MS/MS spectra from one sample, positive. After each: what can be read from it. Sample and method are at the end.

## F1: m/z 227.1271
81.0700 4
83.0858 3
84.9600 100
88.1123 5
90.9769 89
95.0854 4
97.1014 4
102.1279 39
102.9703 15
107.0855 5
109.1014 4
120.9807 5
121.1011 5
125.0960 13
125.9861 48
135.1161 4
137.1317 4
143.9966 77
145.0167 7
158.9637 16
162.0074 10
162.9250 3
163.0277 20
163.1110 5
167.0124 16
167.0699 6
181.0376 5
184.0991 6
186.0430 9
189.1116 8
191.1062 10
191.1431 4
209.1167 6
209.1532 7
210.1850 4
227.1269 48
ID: Best ion formula, uncertain: C12H19O4+. Another ion of the same compound would help confirm this. Much of the strong signal is not assigned to this ion. The spectrum may be mixed. RT 0.8 min. Energy setting: 25.

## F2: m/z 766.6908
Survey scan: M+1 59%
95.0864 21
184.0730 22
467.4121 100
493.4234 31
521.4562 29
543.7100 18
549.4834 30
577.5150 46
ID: The ion is C47H92NO6+. RT 0.8 min. Energy setting: 25.

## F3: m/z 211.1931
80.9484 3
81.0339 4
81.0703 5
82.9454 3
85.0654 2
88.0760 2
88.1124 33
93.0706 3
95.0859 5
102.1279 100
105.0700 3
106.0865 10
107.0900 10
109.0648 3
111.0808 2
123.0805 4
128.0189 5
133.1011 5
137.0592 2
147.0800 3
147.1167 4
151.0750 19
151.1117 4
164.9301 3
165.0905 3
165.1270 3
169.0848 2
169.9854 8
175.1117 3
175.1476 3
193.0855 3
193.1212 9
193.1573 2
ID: By mass alone: 102.1279 C6H16N+, 88.1124 C5H14N+. The spectrum may be mixed. RT 0.8 min. Energy setting: 25.

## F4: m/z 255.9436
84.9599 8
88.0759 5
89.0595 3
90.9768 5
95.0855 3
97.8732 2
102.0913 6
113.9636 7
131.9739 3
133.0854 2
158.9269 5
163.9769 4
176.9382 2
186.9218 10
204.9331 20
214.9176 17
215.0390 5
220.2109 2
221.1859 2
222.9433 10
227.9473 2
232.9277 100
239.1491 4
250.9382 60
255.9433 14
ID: Likely inorganic or metal-containing ion. Confidence 0.80. The spectrum may be mixed. RT 0.6 min. Energy setting: 25.

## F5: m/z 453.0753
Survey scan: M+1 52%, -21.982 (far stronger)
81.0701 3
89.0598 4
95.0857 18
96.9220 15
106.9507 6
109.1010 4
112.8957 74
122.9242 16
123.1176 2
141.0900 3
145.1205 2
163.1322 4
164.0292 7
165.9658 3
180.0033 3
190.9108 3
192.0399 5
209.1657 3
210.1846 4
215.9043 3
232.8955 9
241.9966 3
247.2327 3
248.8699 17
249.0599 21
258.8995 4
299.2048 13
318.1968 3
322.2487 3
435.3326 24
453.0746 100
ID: By mass alone: 109.1010 C8H13+, 95.0857 C7H11+, 89.0598 C4H9O2+. RT 0.9 min. Energy setting: 25.

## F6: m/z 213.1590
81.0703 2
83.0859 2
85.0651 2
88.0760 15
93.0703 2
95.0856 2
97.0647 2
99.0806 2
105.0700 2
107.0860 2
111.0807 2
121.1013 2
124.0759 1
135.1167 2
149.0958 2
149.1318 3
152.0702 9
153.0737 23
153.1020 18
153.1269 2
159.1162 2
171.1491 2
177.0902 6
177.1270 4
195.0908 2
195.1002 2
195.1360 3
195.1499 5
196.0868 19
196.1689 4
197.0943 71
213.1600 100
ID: Best ion formula, uncertain: C11H21N2O2+. This spectrum alone may not be enough to confirm it. RT 0.9 min. Energy setting: 25.

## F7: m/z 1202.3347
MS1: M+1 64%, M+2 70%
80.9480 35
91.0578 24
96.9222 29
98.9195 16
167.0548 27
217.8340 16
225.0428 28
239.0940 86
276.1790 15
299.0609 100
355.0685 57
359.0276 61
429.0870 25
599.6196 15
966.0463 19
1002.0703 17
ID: Likely siloxane background ion. Confidence 0.95. RT 0.8 min. Energy setting: 25.

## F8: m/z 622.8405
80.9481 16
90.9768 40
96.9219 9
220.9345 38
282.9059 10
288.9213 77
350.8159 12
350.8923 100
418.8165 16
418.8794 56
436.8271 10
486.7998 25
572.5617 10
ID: Likely inorganic or metal-containing ion. Confidence 0.80. RT 0.3 min. Energy setting: 25.

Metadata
Organism: Homo sapiens
Instrument: ABI Sciex 6600 TripleTOF
Strain: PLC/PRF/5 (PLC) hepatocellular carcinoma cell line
Material: Cultured cells
Genotype: wild type
Run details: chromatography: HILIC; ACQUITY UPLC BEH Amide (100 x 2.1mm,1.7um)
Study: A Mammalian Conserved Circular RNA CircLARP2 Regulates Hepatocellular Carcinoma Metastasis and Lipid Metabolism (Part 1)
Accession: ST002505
